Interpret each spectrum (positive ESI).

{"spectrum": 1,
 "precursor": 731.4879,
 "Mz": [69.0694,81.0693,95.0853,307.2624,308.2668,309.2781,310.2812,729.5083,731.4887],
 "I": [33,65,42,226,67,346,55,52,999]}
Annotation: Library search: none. No formula scored well. Fragments with one fitting formula: 95.0853 C7H11+, 81.0693 C6H9+, 69.0694 C5H9+. RT = 1519 s

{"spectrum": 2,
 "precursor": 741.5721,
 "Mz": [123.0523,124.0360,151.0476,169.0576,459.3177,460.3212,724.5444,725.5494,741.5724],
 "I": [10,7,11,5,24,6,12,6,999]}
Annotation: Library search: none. Formula candidates: C38H78N4NaO8+ 0.09. Mass differences fit NH3 to 724.5444. RT = 1541 s

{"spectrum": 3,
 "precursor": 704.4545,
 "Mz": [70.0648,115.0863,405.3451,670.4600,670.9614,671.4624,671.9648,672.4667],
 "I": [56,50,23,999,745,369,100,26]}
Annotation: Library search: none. No formula scored well. Fragments with one fitting formula: 115.0863 C5H11N2O+, 70.0648 C4H8N+. RT = 1559 s

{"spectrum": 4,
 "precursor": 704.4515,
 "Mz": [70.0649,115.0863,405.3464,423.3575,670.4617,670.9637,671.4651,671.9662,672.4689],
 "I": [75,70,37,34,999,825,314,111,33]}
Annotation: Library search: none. No formula scored well. Mass differences fit H2S to 670.4617. Fragments with one fitting formula: 115.0863 C5H11N2O+, 70.0649 C4H8N+. RT = 1564 s

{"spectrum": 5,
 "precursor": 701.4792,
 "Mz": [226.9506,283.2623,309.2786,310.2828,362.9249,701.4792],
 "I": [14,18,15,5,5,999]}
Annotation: [M+Na]+ of C36H70O11; a weak lead is CCCCCCCCC=CCCCCCCCC(=O)OCCOCCOCCOCCOCCOCCOCCOCCOCCO or something close to it. (p = 0.50). RT = 1588 s.
Peaks:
701.4792: C36H70NaO11+ precursor
283.2623: C18H35O2+

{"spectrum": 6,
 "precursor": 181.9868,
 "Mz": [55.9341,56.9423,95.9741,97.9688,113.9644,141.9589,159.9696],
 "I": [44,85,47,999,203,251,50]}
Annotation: Reads as inorganic or metal-containing ion. (p = 0.80). RT = 1695 s

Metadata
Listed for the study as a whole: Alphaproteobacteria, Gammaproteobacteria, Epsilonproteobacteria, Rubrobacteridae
Mass spectrometer: maXis
Preparation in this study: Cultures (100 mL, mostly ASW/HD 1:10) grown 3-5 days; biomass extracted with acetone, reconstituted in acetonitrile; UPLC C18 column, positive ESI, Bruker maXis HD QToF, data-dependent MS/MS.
This injection: extract: acetone extract of biomass; material: bacterial cells; method: C18 reversed phase, positive ESI, maXis QToF
Project: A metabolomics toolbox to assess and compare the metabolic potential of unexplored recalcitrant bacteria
